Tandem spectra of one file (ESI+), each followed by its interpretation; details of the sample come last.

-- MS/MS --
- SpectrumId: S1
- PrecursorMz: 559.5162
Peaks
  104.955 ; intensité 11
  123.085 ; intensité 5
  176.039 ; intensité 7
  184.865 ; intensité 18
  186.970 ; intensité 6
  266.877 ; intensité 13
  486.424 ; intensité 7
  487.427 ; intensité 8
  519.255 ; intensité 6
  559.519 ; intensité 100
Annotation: Likely inorganic or metal-containing ion. A better scan would help confirm this. Estimated probability 0.78. RT 7.4 min.

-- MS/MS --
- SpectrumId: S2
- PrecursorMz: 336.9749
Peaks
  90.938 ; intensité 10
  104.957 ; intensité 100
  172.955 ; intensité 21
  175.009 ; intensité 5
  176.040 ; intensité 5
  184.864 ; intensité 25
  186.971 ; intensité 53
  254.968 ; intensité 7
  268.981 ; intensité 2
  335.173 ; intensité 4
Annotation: Likely inorganic or metal-containing ion. Estimated probability 0.80. RT 7.7 min.

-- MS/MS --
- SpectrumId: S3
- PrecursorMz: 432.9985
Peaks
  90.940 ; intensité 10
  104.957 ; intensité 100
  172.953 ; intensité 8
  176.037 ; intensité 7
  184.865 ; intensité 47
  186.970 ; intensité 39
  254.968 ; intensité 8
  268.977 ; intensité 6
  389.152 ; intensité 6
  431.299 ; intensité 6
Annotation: Likely inorganic or metal-containing ion. Estimated probability 0.80. RT 7.5 min.

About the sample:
Organism: Paenibacillus
Acquired on: impact HD
Material: bacterial culture extract
Medium: Nutrient Broth
Time: 96 h
Dataset: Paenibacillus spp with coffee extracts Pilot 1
Keywords: Paenibacillus, Coffee
Accession: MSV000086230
